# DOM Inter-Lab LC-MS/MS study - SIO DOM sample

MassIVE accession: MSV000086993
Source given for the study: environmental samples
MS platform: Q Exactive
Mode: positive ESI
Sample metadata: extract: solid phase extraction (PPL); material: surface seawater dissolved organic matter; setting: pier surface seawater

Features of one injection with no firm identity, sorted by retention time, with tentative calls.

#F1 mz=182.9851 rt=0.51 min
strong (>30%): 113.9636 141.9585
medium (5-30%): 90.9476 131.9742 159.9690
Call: Reads as inorganic or metal-containing ion. Estimated probability 0.80.

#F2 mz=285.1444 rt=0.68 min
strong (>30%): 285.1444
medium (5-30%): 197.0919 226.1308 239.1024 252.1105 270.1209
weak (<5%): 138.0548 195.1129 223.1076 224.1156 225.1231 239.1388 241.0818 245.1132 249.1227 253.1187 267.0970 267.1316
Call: [M+H]+ of C13H20N2O5, probably Palythene, CC=CNC1=C(OC)C(=NCC(=O)O)CC(O)(CO)C1. Class: Carboxylic acids and derivatives. Estimated probability 0.76.
Ranked candidates for C13H20N2O5 [M+H]+: Palythene, CC=CNC1=C(OC)C(=NCC(=O)O)CC(O)(CO)C1 (76%) | something else (24%)
Peak assignments: 285.1444 C13H21N2O5+ (precursor) | 270.1209 C12H18N2O5+• | 253.1187 C12H17N2O4+ (CH4O lost) | 252.1105 C12H16N2O4+• | 249.1227 C13H17N2O3+ (2 H2O lost) | 245.1132 C10H17N2O5+ (C3H4 lost) | 241.0818 C10H13N2O5+ (C3H8 lost) | 239.1388 C12H19N2O3+ (CH2O2 lost) | 239.1024 C11H15N2O4+ (C2H6O lost) | 226.1308 C11H18N2O3+• | 225.1231 C11H17N2O3+ (piece *N=C1CC(O)(CO)CC(NC=CC)=C1OC) | 224.1156 C11H16N2O3+• | 223.1076 C11H15N2O3+ (C2H6O2 lost) | 197.0919 C9H13N2O3+ (C4H8O2 lost) | 195.1129 C10H15N2O2+ (C3H6O3 lost) | 138.0548 C7H8NO2+

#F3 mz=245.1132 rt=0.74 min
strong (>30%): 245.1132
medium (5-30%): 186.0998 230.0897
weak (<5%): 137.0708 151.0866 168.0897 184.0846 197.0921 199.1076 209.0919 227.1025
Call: [M+H]+ of C10H16N2O5, probably Palythine, COC1=C(NCC(=O)O)CC(O)(CO)CC1=N. Class: Carboxylic acids and derivatives. Estimated probability 0.79.
Ranked candidates for C10H16N2O5 [M+H]+: Palythine, COC1=C(NCC(=O)O)CC(O)(CO)CC1=N (79%) | something else (21%)
Peak assignments: 245.1132 C10H17N2O5+ (precursor) | 230.0897 C9H14N2O5+• | 227.1025 C10H15N2O4+ (H2O lost) | 209.0919 C10H13N2O3+ (2 H2O lost) | 199.1076 C9H15N2O3+ (CH2O2 lost) | 197.0921 C9H13N2O3+ (CH4O2 lost) | 151.0866 C8H11N2O+ (C2H6O4 lost) | 137.0708 C7H9N2O+

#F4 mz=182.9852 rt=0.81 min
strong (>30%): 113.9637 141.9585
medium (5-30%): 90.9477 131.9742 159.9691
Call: Reads as inorganic or metal-containing ion. Estimated probability 0.80.

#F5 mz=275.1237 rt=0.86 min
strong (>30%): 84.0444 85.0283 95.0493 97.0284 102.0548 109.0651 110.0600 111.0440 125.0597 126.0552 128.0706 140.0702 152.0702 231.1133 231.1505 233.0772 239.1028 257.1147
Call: Tentative composition C11H19N2O6+. Estimated probability 0.81.
Peak assignments: 239.1028 C11H15N2O4+ (2 H2O lost) | 233.0772 C8H13N2O6+ (C3H6 lost) | 152.0702 C8H10NO2+ | 140.0702 C7H10NO2+ | 128.0706 C6H10NO2+ | 126.0552 C6H8NO2+ | 125.0597 C7H9O2+ | 111.0440 C6H7O2+ | 110.0600 C6H8NO+ | 109.0651 C7H9O+ | 102.0548 C4H8NO2+ | 97.0284 C5H5O2+ | 95.0493 C6H7O+ | 85.0283 C4H5O2+ | 84.0444 C4H6NO+

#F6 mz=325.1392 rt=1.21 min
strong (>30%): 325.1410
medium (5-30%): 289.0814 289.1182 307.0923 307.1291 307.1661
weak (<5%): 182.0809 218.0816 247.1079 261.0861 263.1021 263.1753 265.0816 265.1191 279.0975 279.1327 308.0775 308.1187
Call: Likely formula C15H20N2O6 ([M+H]+, ion C15H21N2O6+). Estimated probability 0.72.
Peak assignments: 325.1410 C15H21N2O6+ (precursor) | 307.1291 C15H19N2O5+ (H2O lost) | 289.1182 C15H17N2O4+ (2 H2O lost) | 279.0975 C13H15N2O5+ (C2H6O lost) | 265.1191 C13H17N2O4+ (C2H4O2 lost) | 265.0816 C12H13N2O5+ (C3H8O lost) | 263.1021 C13H15N2O4+ (C2H6O2 lost) | 261.0861 C13H13N2O4+ (C2H8O2 lost) | 247.1079 C13H15N2O3+ (C2H6O3 lost) | 218.0816 C12H12NO3+ | 182.0809 C9H12NO3+

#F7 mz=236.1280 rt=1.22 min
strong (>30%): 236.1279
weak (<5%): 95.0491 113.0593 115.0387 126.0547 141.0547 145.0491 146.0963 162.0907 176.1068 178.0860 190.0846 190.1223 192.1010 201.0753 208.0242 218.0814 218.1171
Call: Losses from the precursor: H2O to 218.1171, CH2O2 to 190.1223, C2H4O2 to 176.1068. By mass alone: 146.0963 C10H12N+, 141.0547 C7H9O3+, 126.0547 C6H8NO2+, 115.0387 C5H7O3+, 113.0593 C6H9O2+, 95.0491 C6H7O+.

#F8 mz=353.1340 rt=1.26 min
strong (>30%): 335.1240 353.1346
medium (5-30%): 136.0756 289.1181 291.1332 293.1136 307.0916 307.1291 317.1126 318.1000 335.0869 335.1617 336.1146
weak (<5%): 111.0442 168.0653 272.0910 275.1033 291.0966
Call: Tentative composition C16H21N2O7+. Estimated probability 0.85.
Peak assignments: 353.1346 C16H21N2O7+ (precursor) | 335.1240 C16H19N2O6+ (H2O lost) | 317.1126 C16H17N2O5+ (2 H2O lost) | 307.1291 C15H19N2O5+ (CH2O2 lost) | 307.0916 C14H15N2O6+ (C2H6O lost) | 293.1136 C14H17N2O5+ (C2H4O2 lost) | 291.1332 C15H19N2O4+ (CH2O3 lost) | 291.0966 C14H15N2O5+ (C2H6O2 lost) | 289.1181 C15H17N2O4+ (CH2O2 + H2O lost) | 275.1033 C14H15N2O4+ (C2H6O3 lost) | 272.0910 C15H14NO4+ (CH7NO3 lost) | 168.0653 C8H10NO3+ | 136.0756 C8H10NO+ | 111.0442 C6H7O2+

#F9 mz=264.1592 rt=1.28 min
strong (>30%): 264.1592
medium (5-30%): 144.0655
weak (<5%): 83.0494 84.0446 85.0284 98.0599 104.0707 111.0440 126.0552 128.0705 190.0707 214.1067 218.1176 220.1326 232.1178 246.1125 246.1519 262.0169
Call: Tentative composition C15H22NO3+. Estimated probability 0.76.
Peak assignments: 264.1592 C15H22NO3+ (precursor) | 220.1326 C13H18NO2+ (C2H4O lost) | 218.1176 C13H16NO2+ (C2H6O lost) | 144.0655 C6H10NO3+ | 128.0705 C6H10NO2+ | 126.0552 C6H8NO2+ | 111.0440 C6H7O2+ | 104.0707 C4H10NO2+ | 98.0599 C5H8NO+ | 85.0284 C4H5O2+ | 84.0446 C4H6NO+ | 83.0494 C5H7O+

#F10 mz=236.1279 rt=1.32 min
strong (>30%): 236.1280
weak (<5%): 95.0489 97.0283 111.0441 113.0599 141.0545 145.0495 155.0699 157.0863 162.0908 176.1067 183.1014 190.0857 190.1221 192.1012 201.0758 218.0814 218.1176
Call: Tentative composition C13H18NO3+. Estimated probability 0.79.
Ranked candidates for C13H17NO3 [M+H]+: Virosine B, O=C1C=C2CC3C(O)CC2(O1)C1CCCCN31 (10%) | something else (90%)
Peak assignments: 236.1280 C13H18NO3+ (precursor) | 218.1176 C13H16NO2+ (H2O lost) | 192.1012 C11H14NO2+ (C2H4O lost) | 190.1221 C12H16NO+ (CH2O2 lost) | 190.0857 C11H12NO2+ (C2H6O lost) | 183.1014 C10H15O3+ (C3H3N lost) | 176.1067 C11H14NO+ (C2H4O2 lost) | 162.0908 C10H12NO+ (C3H6O2 lost) | 157.0863 C8H13O3+ (C5H5N lost) | 155.0699 C8H11O3+ (C5H7N lost) | 141.0545 C7H9O3+ (C6H9N lost) | 113.0599 C6H9O2+ | 111.0441 C6H7O2+ | 97.0283 C5H5O2+ | 95.0489 C6H7O+

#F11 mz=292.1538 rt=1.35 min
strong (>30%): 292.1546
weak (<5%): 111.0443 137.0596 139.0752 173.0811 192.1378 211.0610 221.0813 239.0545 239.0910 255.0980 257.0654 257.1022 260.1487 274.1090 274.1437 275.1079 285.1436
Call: Tentative composition C16H22NO4+. Estimated probability 0.57.
Peak assignments: 292.1546 C16H22NO4+ (precursor) | 274.1437 C16H20NO3+ (H2O lost) | 221.0813 C12H13O4+ (C4H9N lost) | 192.1378 C12H18NO+ | 173.0811 C8H13O4+ | 139.0752 C8H11O2+ | 137.0596 C8H9O2+ | 111.0443 C6H7O2+

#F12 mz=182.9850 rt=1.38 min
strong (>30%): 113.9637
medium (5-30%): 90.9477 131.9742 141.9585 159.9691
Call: Reads as inorganic or metal-containing ion. Estimated probability 0.80.

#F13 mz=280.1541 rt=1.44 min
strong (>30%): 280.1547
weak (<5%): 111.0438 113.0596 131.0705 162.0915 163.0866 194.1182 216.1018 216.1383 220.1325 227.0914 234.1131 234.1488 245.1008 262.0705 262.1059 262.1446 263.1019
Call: The ion is C15H22NO4+. Estimated probability 0.91.
Peak assignments: 280.1547 C15H22NO4+ (precursor) | 262.1446 C15H20NO3+ (H2O lost) | 234.1488 C14H20NO2+ (CH2O2 lost) | 234.1131 C13H16NO3+ (C2H6O lost) | 220.1325 C13H18NO2+ (C2H4O2 lost) | 216.1383 C14H18NO+ (CH2O2 + H2O lost) | 216.1018 C13H14NO2+ (C2H8O2 lost) | 194.1182 C11H16NO2+ (C4H6O2 lost) | 162.0915 C10H12NO+ | 131.0705 C6H11O3+ | 113.0596 C6H9O2+ | 111.0438 C6H7O2+

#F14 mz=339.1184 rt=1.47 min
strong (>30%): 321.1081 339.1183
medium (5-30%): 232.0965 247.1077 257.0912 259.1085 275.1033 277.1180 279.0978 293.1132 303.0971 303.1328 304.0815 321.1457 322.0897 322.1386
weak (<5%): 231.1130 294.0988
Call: Likely formula C15H18N2O7 ([M+H]+, ion C15H19N2O7+). Estimated probability 0.87.
Peak assignments: 339.1183 C15H19N2O7+ (precursor) | 321.1081 C15H17N2O6+ (H2O lost) | 304.0815 C15H14NO6+ (H2O + NH3 lost) | 303.0971 C15H15N2O5+ (2 H2O lost) | 293.1132 C14H17N2O5+ (CH2O2 lost) | 279.0978 C13H15N2O5+ (C2H4O2 lost) | 277.1180 C14H17N2O4+ (CH2O3 lost) | 275.1033 C14H15N2O4+ (CH2O2 + H2O lost) | 259.1085 C14H15N2O3+ (CH4O4 lost) | 257.0912 C14H13N2O3+ (CH6O4 lost) | 247.1077 C13H15N2O3+ (C2H4O4 lost) | 232.0965 C13H14NO3+ | 231.1130 C13H15N2O2+

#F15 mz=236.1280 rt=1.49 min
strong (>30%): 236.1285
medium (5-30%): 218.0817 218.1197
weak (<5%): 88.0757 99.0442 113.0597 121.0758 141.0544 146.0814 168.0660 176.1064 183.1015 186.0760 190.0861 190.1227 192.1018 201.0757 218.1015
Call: The ion is C13H18NO3+. Estimated probability 0.99.
Peak assignments: 236.1285 C13H18NO3+ (precursor) | 192.1018 C11H14NO2+ (C2H4O lost) | 190.1227 C12H16NO+ (CH2O2 lost) | 190.0861 C11H12NO2+ (C2H6O lost) | 183.1015 C10H15O3+ (C3H3N lost) | 176.1064 C11H14NO+ (C2H4O2 lost) | 168.0660 C8H10NO3+ (C5H8 lost) | 146.0814 C6H12NO3+ (C7H6 lost) | 141.0544 C7H9O3+ (C6H9N lost) | 113.0597 C6H9O2+ | 99.0442 C5H7O2+ | 88.0757 C4H10NO+
